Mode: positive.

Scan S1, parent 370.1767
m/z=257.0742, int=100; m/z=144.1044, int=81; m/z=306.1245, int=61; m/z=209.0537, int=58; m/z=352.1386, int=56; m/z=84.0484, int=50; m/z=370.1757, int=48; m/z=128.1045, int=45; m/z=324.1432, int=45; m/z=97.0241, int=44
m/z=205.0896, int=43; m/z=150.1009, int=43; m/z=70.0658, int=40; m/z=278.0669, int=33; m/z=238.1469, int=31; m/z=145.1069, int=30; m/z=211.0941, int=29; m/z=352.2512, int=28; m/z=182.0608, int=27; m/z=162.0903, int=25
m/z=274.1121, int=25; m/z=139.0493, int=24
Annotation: Low-mass fragments fit 70.0658 C4H8N+. Formula: undetermined. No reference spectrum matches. Retention time: 4.6 min.

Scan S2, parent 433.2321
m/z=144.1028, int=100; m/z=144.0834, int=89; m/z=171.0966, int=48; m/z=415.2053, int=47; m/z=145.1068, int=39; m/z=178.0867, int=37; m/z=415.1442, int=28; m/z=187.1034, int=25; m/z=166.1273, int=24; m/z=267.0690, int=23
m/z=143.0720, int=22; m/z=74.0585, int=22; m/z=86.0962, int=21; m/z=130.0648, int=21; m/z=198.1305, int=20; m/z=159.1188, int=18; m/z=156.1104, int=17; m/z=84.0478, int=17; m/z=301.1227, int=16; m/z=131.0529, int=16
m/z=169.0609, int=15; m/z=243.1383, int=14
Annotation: Low-mass fragments fit 144.1028 C7H14NO2+, 86.0962 C5H12N+. Formula: undetermined. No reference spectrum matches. Retention time: 4.6 min.

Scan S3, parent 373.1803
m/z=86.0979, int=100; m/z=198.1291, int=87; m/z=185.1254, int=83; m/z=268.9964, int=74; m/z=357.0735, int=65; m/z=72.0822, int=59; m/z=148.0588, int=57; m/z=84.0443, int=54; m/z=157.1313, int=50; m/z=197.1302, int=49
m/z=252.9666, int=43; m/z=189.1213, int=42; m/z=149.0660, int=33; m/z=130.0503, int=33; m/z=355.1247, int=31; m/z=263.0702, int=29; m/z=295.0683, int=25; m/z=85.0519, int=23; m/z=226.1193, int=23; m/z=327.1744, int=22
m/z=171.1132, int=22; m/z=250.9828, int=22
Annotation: Ion formula probably C16H26N3O7+. What was isolated is the M+1 isotope of that ion. Retention time: 4.6 min.

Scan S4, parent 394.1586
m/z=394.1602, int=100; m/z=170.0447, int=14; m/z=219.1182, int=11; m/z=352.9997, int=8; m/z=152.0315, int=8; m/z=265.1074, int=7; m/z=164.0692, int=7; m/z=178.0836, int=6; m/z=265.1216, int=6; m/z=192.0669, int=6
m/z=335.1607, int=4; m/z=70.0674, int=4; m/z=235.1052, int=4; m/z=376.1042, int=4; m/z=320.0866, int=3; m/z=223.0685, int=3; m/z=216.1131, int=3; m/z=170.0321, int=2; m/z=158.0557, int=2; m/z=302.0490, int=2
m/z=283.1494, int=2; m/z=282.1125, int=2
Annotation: Likely formula C16H25N3O7 ([M+Na]+, ion C16H25N3NaO7+). This ion alone may not settle the call. Retention time: 4.6 min.
Assigned peaks: 394.1602 C16H25N3NaO7+ precursor | 320.0866 C12H15N3NaO6+ | 283.1494 C10H23N2O7+ | 265.1074 C14H17O5+ | 235.1052 C10H16N2NaO3+ | 223.0685 C8H12N2NaO4+ | 216.1131 C12H14N3O+ | 192.0669 C10H10NO3+ | 170.0447 C7H8NO4+ | 170.0321 C7H5N3NaO+ | 164.0692 C7H11NNaO2+ | 158.0557 C5H8N3O3+

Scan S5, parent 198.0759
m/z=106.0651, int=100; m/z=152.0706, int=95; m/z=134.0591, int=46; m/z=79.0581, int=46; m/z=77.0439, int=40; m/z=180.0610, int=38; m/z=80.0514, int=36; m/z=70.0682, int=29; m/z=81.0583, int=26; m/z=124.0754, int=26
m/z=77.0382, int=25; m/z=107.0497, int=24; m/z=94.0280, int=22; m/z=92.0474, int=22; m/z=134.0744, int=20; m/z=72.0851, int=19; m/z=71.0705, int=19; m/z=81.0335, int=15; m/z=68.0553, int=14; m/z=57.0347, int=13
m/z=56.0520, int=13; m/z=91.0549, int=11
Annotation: Likely formula C9H11NO4 ([M+H]+, ion C9H12NO4+). Retention time: 4.7 min.
Assigned peaks: 152.0706 C8H10NO2+ | 134.0591 C8H8NO+ | 124.0754 C7H10NO+ | 107.0497 C7H7O+ | 106.0651 C7H8N+ | 94.0280 C5H4NO+ | 91.0549 C7H7+ | 81.0335 C5H5O+ | 77.0382 C6H5+ | 57.0347 C3H5O+

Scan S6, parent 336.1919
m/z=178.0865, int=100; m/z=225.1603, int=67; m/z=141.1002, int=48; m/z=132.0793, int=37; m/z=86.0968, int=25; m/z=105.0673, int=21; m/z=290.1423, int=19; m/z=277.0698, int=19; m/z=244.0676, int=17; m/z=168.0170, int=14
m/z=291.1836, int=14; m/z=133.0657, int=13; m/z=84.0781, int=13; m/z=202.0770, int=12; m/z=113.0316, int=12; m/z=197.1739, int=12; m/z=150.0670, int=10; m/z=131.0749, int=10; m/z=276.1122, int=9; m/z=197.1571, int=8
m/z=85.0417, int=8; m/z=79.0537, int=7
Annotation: Tentatively H-Tyr-Leu-OH, CC(C)CC(NC(=O)C(N)Cc1ccc(O)cc1)C(=O)O or a related isomer (C15H22N2O4, [M+CH3CN+H]+). This ion alone may not settle the call. Retention time: 4.7 min.
Assigned peaks: 225.1603 C12H21N2O2+ | 178.0865 C10H12NO2+ | 150.0670 C7H8N3O+ | 133.0657 C9H9O+ | 86.0968 C5H12N+ | 79.0537 C6H7+

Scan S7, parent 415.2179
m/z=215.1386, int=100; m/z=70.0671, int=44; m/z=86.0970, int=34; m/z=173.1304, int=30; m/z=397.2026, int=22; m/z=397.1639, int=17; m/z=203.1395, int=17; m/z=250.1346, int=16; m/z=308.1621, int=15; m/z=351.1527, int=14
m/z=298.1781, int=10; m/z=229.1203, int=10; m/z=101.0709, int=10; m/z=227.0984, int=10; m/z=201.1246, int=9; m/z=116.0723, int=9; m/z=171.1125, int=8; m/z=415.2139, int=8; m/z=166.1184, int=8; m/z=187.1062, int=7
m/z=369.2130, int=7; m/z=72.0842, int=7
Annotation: Ion formula probably C18H31N4O7+. Retention time: 4.7 min.
Assigned peaks: 369.2130 C17H29N4O5+ | 351.1527 C17H23N2O6+ | 250.1346 C16H16N3+ | 229.1203 C10H17N2O4+ | 227.0984 C5H15N4O6+ | 215.1386 C10H19N2O3+ | 203.1395 C9H19N2O3+ | 201.1246 C9H17N2O3+ | 171.1125 C8H15N2O2+ | 166.1184 C5H16N3O3+ | 101.0709 C4H9N2O+ | 86.0970 C5H12N+

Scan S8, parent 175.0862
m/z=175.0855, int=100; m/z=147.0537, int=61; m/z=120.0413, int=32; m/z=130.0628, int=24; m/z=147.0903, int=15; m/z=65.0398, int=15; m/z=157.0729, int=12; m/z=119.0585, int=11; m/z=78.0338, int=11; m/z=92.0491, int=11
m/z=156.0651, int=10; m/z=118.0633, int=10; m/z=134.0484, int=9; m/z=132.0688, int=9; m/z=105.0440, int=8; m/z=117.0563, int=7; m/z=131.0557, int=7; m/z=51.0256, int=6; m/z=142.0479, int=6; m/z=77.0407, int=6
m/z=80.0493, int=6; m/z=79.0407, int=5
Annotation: Low-mass fragments fit 80.0493 C5H6N+, 78.0338 C5H4N+, 65.0398 C5H5+. Formula: undetermined. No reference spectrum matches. Retention time: 4.7 min.

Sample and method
Source given for the study: vinegar
MS platform: Agilent 5977B,  TripleTOF5600
This injection: material: commercial vinegar
Project: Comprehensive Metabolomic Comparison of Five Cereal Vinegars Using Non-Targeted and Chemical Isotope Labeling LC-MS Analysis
Tags: GC-MS, LC-MS
